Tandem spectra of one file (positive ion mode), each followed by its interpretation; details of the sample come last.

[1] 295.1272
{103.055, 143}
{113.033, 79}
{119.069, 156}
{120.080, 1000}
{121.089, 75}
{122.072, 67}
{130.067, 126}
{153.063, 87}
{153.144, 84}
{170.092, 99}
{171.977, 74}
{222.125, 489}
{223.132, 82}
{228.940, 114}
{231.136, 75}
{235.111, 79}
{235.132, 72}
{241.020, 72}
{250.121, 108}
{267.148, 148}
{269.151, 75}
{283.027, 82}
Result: Small ions: 119.069 C5H11O3+, 113.033 C4H5N2O2+. Retention time: 566 s.

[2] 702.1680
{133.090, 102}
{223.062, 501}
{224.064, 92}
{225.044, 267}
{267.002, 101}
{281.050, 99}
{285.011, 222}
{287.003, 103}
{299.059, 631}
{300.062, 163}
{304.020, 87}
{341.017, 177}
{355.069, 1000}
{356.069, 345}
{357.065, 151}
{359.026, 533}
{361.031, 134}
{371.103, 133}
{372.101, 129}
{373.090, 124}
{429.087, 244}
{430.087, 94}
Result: Reads as siloxane background ion. Retention time: 716 s.

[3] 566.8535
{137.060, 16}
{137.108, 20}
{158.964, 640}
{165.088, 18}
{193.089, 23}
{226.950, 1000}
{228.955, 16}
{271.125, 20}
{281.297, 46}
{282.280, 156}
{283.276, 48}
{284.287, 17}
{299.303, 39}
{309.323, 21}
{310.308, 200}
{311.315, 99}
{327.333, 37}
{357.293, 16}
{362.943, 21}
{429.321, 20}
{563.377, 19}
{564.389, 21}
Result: Reads as inorganic or metal-containing ion. This scan alone may not settle the call. Retention time: 852 s.

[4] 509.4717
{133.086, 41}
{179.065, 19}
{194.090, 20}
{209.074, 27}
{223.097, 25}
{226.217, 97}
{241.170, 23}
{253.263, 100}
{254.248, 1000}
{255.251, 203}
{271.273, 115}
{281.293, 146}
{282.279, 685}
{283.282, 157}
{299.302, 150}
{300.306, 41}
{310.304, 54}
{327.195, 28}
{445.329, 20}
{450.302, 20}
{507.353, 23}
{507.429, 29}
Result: Formula candidates: C31H61N2O3+ (score 0.11, explains 59%). Retention time: 707 s.

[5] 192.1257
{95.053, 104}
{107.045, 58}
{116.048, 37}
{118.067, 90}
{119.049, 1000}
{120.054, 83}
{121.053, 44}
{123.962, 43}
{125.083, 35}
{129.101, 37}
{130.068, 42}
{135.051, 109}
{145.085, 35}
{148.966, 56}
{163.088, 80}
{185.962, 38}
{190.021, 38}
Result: Unknown. Retention time: 609 s.

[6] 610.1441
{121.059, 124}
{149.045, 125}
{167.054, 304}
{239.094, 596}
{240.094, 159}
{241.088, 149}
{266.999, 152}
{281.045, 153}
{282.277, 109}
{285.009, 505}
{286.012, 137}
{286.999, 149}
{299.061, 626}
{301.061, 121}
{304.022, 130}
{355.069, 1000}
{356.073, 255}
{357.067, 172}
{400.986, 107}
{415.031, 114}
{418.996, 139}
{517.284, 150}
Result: Reads as siloxane background ion. Retention time: 731 s.

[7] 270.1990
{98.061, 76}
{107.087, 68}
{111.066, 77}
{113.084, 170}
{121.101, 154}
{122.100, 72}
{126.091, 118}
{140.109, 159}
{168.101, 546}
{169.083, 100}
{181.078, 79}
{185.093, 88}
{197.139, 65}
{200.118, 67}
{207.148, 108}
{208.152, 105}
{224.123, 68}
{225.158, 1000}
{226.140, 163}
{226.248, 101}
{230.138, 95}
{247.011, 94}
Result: Small ions: 107.087 C8H11+. Retention time: 1170 s.

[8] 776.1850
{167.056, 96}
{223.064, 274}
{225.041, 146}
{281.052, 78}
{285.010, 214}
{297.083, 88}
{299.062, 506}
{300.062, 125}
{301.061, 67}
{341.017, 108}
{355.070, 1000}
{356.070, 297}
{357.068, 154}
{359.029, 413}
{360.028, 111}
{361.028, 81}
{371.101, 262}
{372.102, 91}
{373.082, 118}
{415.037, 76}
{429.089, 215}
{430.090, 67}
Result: Reads as siloxane background ion. Retention time: 805 s.

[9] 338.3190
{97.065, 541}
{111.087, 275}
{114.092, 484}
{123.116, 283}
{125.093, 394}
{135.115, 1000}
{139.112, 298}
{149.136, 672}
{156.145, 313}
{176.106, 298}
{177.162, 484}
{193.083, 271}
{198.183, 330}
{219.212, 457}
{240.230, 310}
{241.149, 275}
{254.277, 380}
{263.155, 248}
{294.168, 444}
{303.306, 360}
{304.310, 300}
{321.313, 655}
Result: Unknown. Retention time: 1173 s.

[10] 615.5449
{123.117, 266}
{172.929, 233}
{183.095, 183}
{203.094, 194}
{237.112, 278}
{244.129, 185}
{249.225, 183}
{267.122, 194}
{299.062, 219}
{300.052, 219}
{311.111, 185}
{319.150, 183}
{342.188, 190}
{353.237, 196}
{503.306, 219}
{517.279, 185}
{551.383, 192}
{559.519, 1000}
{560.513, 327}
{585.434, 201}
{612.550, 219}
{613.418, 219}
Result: Small ions: 123.117 C9H15+. Retention time: 793 s.

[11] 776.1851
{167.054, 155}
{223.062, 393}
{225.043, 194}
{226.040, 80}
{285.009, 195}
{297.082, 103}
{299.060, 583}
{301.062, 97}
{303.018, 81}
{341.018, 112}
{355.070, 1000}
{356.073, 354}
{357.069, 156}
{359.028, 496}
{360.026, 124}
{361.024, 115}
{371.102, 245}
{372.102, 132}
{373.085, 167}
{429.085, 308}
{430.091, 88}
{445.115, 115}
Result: Reads as siloxane background ion. Retention time: 764 s.

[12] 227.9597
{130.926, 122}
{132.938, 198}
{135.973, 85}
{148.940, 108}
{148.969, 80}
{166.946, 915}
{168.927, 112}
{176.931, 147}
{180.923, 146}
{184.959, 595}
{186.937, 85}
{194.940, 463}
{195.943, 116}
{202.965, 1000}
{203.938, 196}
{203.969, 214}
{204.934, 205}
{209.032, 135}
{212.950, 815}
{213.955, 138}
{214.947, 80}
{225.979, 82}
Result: Reads as inorganic or metal-containing ion. Retention time: 1079 s.

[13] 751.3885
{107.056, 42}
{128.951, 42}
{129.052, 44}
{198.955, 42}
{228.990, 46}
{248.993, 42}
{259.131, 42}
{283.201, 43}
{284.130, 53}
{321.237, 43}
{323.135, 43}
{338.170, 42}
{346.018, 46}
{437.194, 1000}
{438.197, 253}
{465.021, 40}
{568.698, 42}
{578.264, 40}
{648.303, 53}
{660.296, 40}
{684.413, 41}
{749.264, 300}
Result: No annotation. Retention time: 637 s.

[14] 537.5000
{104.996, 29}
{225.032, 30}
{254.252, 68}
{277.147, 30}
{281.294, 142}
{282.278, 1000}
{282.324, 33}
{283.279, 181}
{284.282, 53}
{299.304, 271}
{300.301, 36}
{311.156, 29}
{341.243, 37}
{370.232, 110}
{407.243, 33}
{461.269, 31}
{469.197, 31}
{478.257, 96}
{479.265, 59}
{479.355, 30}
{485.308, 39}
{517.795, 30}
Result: Formula candidates: C33H65N2O3+ (score 0.21, explains 47%). Retention time: 772 s.

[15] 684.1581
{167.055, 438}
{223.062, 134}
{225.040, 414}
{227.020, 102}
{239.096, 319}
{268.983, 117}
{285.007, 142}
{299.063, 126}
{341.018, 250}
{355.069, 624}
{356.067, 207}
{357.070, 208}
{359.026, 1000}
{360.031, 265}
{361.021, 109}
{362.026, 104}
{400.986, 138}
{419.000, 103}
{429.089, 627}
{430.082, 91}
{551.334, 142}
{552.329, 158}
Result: Reads as siloxane background ion. Retention time: 819 s.

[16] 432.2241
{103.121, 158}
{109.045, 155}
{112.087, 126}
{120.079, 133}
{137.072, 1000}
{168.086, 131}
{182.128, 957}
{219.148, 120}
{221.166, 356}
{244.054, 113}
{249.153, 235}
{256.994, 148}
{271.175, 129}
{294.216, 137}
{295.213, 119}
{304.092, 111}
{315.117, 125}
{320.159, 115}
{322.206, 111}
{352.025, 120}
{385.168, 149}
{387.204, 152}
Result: Precursor loses CH3NO to 387.204. Small ions: 103.121 C5H15N2+. Retention time: 498 s.

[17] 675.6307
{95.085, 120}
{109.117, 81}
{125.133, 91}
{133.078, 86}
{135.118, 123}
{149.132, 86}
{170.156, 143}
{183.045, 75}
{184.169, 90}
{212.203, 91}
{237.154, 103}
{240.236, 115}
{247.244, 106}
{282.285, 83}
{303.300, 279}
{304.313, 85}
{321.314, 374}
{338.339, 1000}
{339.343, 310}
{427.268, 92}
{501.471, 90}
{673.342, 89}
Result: Small ions: 170.156 C10H20NO+, 135.118 C10H15+, 125.133 C9H17+. Retention time: 1179 s.

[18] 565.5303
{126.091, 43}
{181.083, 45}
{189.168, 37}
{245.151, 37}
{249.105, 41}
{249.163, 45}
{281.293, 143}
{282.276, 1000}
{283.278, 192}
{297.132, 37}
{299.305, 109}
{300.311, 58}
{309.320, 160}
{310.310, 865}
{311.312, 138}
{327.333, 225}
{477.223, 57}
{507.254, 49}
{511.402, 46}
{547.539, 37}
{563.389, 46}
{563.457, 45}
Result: Formula candidates: C35H69N2O3+ (score 0.44, explains 67%). Retention time: 1160 s.

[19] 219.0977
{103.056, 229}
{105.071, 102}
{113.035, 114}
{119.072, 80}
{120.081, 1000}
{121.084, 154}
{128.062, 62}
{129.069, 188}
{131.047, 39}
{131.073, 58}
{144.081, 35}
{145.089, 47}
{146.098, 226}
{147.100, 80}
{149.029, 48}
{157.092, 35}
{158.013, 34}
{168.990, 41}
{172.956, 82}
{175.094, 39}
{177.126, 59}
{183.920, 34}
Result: Formula candidates: C8H15N2O5+ (score 0.21, explains 48%); C12H15N2S+ (score 0.09, explains 67%). Retention time: 516 s.

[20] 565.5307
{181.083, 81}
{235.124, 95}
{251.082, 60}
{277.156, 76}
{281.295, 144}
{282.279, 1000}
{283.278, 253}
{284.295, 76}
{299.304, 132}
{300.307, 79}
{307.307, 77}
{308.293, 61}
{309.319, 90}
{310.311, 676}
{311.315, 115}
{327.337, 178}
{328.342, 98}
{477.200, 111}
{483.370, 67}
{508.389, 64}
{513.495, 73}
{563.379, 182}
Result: Formula candidates: C35H69N2O3+ (score 0.66, explains 69%). Top candidate: [M+H]+ of C35H68N2O3. Under C35H69N2O3+: fragment formulas: 513.495 C31H65N2O3+, 327.337 C20H43N2O+, 310.311 C20H40NO+, 308.293 C20H38NO+, 299.304 C18H39N2O+, 284.295 C18H38NO+, 283.278 C17H35N2O+, 282.279 C18H36NO+, 281.295 C18H37N2+. Retention time: 784 s.

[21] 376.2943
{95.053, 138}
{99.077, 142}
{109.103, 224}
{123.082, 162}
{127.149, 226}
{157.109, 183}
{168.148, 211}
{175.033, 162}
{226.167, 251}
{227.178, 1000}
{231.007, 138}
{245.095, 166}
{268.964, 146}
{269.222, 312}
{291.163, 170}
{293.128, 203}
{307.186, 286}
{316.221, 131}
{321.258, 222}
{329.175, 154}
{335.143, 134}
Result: Small ions: 127.149 C9H19+, 123.082 C8H11O+, 109.103 C8H13+. Retention time: 770 s.

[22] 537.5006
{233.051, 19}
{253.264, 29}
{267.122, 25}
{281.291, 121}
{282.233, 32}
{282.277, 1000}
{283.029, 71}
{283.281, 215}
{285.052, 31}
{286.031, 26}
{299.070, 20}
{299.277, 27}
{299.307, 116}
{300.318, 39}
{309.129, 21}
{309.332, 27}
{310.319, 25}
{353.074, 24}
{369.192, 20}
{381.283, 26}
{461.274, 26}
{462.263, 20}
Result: Formula candidates: C33H65N2O3+ (score 0.50, explains 47%). Retention time: 1172 s.

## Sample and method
Study organism: Colostethus panamansis
Instrument: maXis
This injection: setting: dorsal skin; medium: R2A broth; extract: ethyl acetate
Dataset: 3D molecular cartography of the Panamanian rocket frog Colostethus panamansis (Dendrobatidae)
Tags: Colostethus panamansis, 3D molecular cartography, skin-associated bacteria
